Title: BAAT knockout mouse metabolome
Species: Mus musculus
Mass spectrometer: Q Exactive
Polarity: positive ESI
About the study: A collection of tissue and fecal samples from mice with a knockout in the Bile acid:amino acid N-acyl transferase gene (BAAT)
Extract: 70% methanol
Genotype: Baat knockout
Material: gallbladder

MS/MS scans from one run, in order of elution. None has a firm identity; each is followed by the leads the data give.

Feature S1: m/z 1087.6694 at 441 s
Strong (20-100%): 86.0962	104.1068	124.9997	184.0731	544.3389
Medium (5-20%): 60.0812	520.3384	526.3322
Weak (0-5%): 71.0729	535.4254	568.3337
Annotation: Best ion formula, uncertain: C56H101N2O14P2+. Estimated probability 0.59.
Peak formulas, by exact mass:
  m/z 184.0731 C5H15NO4P+
  m/z 124.9997 C2H6O4P+
  m/z 104.1068 C5H14NO+
  m/z 86.0962 C5H12N+
  m/z 60.0812 C3H10N+

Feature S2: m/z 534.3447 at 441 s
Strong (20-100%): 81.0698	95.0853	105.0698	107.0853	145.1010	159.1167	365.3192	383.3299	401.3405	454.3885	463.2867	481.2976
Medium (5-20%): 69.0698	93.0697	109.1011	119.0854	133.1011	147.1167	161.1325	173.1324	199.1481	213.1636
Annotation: Composition C27H52NO7S+; not identified further. Class: Steroids and steroid derivatives. Estimated probability 0.99.
Peak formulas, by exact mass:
  m/z 481.2976 C27H45O5S+ (2 H2O + NH3 lost)
  m/z 463.2867 C27H43O4S+ (H9NO3 lost)
  m/z 454.3885 C27H52NO4+ (SO3 lost)
  m/z 213.1636 C16H21+
  m/z 199.1481 C15H19+
  m/z 173.1324 C13H17+
  m/z 161.1325 C12H17+
  m/z 147.1167 C11H15+
  m/z 119.0854 C9H11+
  m/z 109.1011 C8H13+
  m/z 107.0853 C8H11+
  m/z 105.0698 C8H9+
  m/z 95.0853 C7H11+
  m/z 93.0697 C7H9+
  m/z 81.0698 C6H9+
  m/z 69.0698 C5H9+

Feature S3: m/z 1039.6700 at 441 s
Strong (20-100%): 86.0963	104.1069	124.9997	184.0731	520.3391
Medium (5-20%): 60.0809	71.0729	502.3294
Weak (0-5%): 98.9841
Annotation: Best ion formula, uncertain: C52H101N2O14P2+. Class: Glycerophospholipids. Estimated probability 0.80.
Peak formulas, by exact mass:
  m/z 184.0731 C5H15NO4P+
  m/z 124.9997 C2H6O4P+
  m/z 104.1069 C5H14NO+
  m/z 98.9841 H4O4P+
  m/z 86.0963 C5H12N+
  m/z 60.0809 C3H10N+

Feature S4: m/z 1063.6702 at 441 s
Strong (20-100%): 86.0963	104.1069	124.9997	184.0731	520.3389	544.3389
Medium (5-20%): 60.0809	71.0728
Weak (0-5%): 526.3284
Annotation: Tentatively the lipid LPC 19:3 (C27H50NO7P, [2M+H]+). This ion alone may not settle the call. Estimated probability 0.65.
Peak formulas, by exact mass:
  m/z 184.0731 C5H15NO4P+
  m/z 124.9997 C2H6O4P+
  m/z 104.1069 C5H14NO+
  m/z 86.0963 C5H12N+
  m/z 60.0809 C3H10N+

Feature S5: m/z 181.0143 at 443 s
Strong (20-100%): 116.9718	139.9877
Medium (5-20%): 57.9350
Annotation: Reads as inorganic or metal-containing ion. Estimated probability 0.80.

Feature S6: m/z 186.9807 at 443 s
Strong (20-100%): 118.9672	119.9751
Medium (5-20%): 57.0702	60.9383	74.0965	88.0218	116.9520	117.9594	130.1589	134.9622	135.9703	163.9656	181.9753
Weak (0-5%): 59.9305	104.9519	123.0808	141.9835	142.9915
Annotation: Reads as inorganic or metal-containing ion. Estimated probability 0.80.

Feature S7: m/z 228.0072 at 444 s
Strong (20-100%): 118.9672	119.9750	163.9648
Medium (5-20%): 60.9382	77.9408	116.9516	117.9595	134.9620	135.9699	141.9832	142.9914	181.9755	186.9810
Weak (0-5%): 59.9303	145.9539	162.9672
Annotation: Reads as inorganic or metal-containing ion. Estimated probability 0.80.

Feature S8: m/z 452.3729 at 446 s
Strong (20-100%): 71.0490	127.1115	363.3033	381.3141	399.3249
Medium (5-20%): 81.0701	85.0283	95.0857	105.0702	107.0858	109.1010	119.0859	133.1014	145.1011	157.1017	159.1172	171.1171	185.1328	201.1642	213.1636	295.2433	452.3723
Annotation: [M+NH4]+ of C27H46O4; a weak lead is CC(C)C(=O)CCC(C)C1CCC2C3C(O)CC4CC(O)CCC4(C)C3CC(O)C12C or something close to it. Class: Steroids and steroid derivatives. Estimated probability 0.51.
Peak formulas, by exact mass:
  m/z 452.3723 C27H50NO4+ (precursor)
  m/z 399.3249 C27H43O2+ (2 H2O + NH3 lost)
  m/z 381.3141 C27H41O+ (H9NO3 lost)
  m/z 363.3033 C27H39+ (H11NO4 lost)
  m/z 213.1636 C16H21+
  m/z 201.1642 C15H21+
  m/z 185.1328 C14H17+
  m/z 171.1171 C13H15+
  m/z 157.1017 C12H13+
  m/z 127.1115 C8H15O+
  m/z 119.0859 C9H11+
  m/z 109.1010 C8H13+
  m/z 107.0858 C8H11+
  m/z 105.0702 C8H9+
  m/z 95.0857 C7H11+
  m/z 85.0283 C4H5O2+
  m/z 81.0701 C6H9+
  m/z 71.0490 C4H7O+
Ranked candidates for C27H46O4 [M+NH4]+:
  CC(C)C(=O)CCC(C)C1CCC2C3C(O)CC4CC(O)CCC4(C)C3CC(O)C12C (0.42)
  5alpha-Cholest-25-ene-3alpha,7alpha,12alpha,26-tetrol, CC(=CO)CCCC(C)C1CCC2C3C(O)CC4CC(O)CCC4(C)C3CC(O)C12C (0.09)
  5-Cholestene-3beta,7alpha,12alpha,25-tetrol, CC(CCCC(C)(C)O)C1CCC2C3C(O)C=C4CC(O)CCC4(C)C3CC(O)C12C (0.05)
  none of these (0.44)

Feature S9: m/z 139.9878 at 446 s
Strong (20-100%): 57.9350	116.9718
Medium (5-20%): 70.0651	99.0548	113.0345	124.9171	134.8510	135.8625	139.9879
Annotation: Reads as inorganic or metal-containing ion. This scan alone may not settle the call. Estimated probability 0.78.

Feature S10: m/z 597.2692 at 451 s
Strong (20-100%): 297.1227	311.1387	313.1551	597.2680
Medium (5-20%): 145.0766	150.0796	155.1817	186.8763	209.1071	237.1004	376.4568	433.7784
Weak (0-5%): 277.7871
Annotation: C34H37N4O6+; most likely C34H36N4O6 as [M+H]+. No structure assigned. Class: Tetrapyrroles and derivatives. Estimated probability 0.82.
Peak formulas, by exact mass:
  m/z 597.2680 C34H37N4O6+ (precursor)
  m/z 313.1551 C18H21N2O3+
  m/z 311.1387 C18H19N2O3+
  m/z 297.1227 C17H17N2O3+
  m/z 237.1004 C12H15NO4+•
  m/z 209.1071 C14H13N2+
  m/z 145.0766 C9H9N2+
Ranked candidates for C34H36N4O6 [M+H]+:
  C=CC1=C(C)C(C=c2[nH]c(=Cc3[nH]c(C=C4NC(=O)C(C)=C4C=C)c(C)c3CCC(=O)O)c(CCC(=O)OC)c2C)=NC1=O (in silico) (0.04)
  C=CC1=C(C)C(C=c2[nH]c(=Cc3[nH]c(C=C4NC(=O)C(C)=C4C=C)c(C)c3CCC(=O)OC)c(CCC(=O)O)c2C)=NC1=O (in silico) (0.04)
  C=CC1=C(C)C(C=c2[nH]c(=Cc3[nH]c(C=C4NC(=O)C(C)=C4C=C)c(C)c3CCC(=O)OC)c(CC(=O)OC)c2C)=NC1=O (0.04)
  none of these (0.88)

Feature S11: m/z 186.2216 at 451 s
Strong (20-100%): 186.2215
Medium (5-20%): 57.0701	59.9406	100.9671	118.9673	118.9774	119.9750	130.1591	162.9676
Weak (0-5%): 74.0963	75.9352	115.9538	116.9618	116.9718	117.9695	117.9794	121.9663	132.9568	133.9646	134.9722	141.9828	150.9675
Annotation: Composition C12H28N+; not identified further.

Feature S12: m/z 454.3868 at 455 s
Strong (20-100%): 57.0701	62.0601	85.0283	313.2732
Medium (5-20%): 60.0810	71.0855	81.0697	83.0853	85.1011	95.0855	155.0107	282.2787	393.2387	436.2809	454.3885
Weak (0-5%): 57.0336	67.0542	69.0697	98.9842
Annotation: Composition C27H52NO4+; not identified further. Class: Fatty Acyls. This scan alone may not settle the call. Estimated probability 0.90.
Peak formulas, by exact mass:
  m/z 454.3885 C27H52NO4+ (precursor)
  m/z 313.2732 C19H37O3+
  m/z 282.2787 C18H36NO+
  m/z 95.0855 C7H11+
  m/z 85.1011 C6H13+
  m/z 85.0283 C4H5O2+
  m/z 83.0853 C6H11+
  m/z 81.0697 C6H9+
  m/z 71.0855 C5H11+
  m/z 69.0697 C5H9+
  m/z 67.0542 C5H7+
  m/z 62.0601 C2H8NO+
  m/z 60.0810 C3H10N+
  m/z 57.0701 C4H9+
  m/z 57.0336 C3H5O+

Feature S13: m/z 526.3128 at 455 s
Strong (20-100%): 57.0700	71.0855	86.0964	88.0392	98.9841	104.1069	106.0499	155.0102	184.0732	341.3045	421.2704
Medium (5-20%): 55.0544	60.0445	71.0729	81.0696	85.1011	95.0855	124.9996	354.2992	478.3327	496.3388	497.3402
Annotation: Tentatively the lipid LPS 18:0 (C24H48NO9P, [M+H]+). This scan alone may not settle the call. Estimated probability 0.63.
Peak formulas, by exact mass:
  m/z 421.2704 C21H42O6P+
  m/z 354.2992 C21H40NO3+
  m/z 341.3045 C21H41O3+
  m/z 184.0732 C5H15NO4P+
  m/z 155.0102 C3H8O5P+
  m/z 124.9996 C2H6O4P+
  m/z 106.0499 C3H8NO3+
  m/z 104.1069 C5H14NO+
  m/z 98.9841 H4O4P+
  m/z 95.0855 C7H11+
  m/z 88.0392 C3H6NO2+
  m/z 86.0964 C5H12N+
  m/z 85.1011 C6H13+
  m/z 81.0696 C6H9+
  m/z 71.0855 C5H11+
  m/z 60.0445 C2H6NO+
  m/z 57.0700 C4H9+
  m/z 55.0544 C4H7+

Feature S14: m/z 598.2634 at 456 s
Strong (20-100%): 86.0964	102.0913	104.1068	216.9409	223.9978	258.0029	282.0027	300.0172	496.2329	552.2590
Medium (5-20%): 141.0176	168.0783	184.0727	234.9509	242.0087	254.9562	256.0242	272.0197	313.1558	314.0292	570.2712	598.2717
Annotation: Mass differences fit CH2O2 to 552.2590. Low-mass fragments fit 104.1068 C5H14NO+, 102.0913 C5H12NO+, 86.0964 C5H12N+. No formula scored well. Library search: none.

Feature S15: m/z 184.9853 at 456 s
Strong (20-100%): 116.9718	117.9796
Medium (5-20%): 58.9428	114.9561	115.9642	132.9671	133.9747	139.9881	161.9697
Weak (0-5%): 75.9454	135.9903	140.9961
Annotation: Reads as inorganic or metal-containing ion. Estimated probability 0.80.

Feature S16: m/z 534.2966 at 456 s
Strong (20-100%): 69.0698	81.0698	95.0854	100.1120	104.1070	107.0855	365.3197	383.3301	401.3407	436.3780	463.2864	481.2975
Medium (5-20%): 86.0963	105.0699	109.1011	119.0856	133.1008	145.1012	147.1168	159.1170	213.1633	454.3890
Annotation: Tentatively the lipid LPC 16:0 (C24H50NO7P, [M+K]+). This scan alone may not settle the call. Estimated probability 0.67.
Peak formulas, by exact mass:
  m/z 213.1633 C16H21+
  m/z 147.1168 C11H15+
  m/z 119.0856 C9H11+
  m/z 109.1011 C8H13+
  m/z 107.0855 C8H11+
  m/z 105.0699 C8H9+
  m/z 104.1070 C5H14NO+
  m/z 100.1120 C6H14N+
  m/z 95.0854 C7H11+
  m/z 86.0963 C5H12N+
  m/z 81.0698 C6H9+
  m/z 69.0698 C5H9+

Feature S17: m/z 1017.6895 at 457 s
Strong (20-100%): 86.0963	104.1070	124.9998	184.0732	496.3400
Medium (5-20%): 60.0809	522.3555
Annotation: Low-mass fragments fit 104.1070 C5H14NO+, 86.0963 C5H12N+, 60.0809 C3H10N+. No formula scored well. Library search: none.

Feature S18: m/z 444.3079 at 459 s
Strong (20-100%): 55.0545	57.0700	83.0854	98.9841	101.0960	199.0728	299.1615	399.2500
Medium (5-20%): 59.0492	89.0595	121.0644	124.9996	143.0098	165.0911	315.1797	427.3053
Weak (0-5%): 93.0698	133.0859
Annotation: C20H47NO7P+; most likely C20H43O7P as [M+NH4]+. No structure assigned. This scan alone may not settle the call. Estimated probability 0.82.
Peak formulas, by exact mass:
  m/z 399.2500 C18H40O7P+ (C2H7N lost)
  m/z 299.1615 C12H28O6P+
  m/z 199.0728 C6H16O5P+
  m/z 165.0911 C10H13O2+
  m/z 143.0098 C2H8O5P+
  m/z 124.9996 C2H6O4P+
  m/z 121.0644 C8H9O+
  m/z 101.0960 C6H13O+
  m/z 98.9841 H4O4P+
  m/z 93.0698 C7H9+
  m/z 89.0595 C4H9O2+
  m/z 83.0854 C6H11+
  m/z 59.0492 C3H7O+
  m/z 57.0700 C4H9+
  m/z 55.0545 C4H7+

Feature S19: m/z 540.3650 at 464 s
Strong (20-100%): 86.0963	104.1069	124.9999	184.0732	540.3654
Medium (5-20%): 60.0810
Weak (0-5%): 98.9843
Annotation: C26H55NO8P+; most likely C26H54NO8P as [M+H]+. No structure assigned. Class: Glycerophospholipids. Estimated probability 0.95.
Peak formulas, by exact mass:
  m/z 540.3654 C26H55NO8P+ (precursor)
  m/z 184.0732 C5H15NO4P+
  m/z 124.9999 C2H6O4P+
  m/z 104.1069 C5H14NO+
  m/z 98.9843 H4O4P+
  m/z 86.0963 C5H12N+
  m/z 60.0810 C3H10N+

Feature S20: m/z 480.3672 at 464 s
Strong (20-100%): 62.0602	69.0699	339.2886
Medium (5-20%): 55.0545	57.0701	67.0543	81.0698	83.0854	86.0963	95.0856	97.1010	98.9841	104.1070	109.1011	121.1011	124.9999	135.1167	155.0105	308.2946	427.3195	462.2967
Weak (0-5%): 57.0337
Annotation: Ranked ion formulas (unconfirmed): C28H50NO5+ (86% of fragment height). Under C28H50NO5+: main product ions: 427.3195 C28H43O3+, 339.2886 C21H39O3+, 308.2946 C20H38NO+, 135.1167 C10H15+, 109.1011 C8H13+, 104.1070 C5H14NO+, 97.1010 C7H13+, 95.0856 C7H11+, 86.0963 C5H12N+, 83.0854 C6H11+, 81.0698 C6H9+, 69.0699 C5H9+, 67.0543 C5H7+, 62.0602 C2H8NO+, 57.0701 C4H9+, 57.0337 C3H5O+, 55.0545 C4H7+. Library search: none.

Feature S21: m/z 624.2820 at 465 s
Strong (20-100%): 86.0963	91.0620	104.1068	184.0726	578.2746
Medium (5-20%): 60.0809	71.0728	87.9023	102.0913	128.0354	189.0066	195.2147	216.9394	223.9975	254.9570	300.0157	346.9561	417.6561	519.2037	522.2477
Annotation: Mass differences fit CH2O2 to 578.2746. Low-mass fragments fit 104.1068 C5H14NO+, 102.0913 C5H12NO+, 86.0963 C5H12N+, 60.0809 C3H10N+. No formula scored well. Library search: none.

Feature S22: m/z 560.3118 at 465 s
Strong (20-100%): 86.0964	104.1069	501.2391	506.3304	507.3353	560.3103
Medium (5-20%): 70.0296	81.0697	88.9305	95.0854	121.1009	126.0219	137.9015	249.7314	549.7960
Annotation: Probably LPC 18:1, C26H52NO7P, as [M+K]+. Estimated probability 0.81.
Peak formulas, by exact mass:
  m/z 560.3103 C26H52KNO7P+ (precursor)
  m/z 501.2391 C23H43KO7P+ (C3H9N lost)
  m/z 104.1069 C5H14NO+
  m/z 95.0854 C7H11+
  m/z 86.0964 C5H12N+
  m/z 81.0697 C6H9+
  m/z 70.0296 C3H4NO+
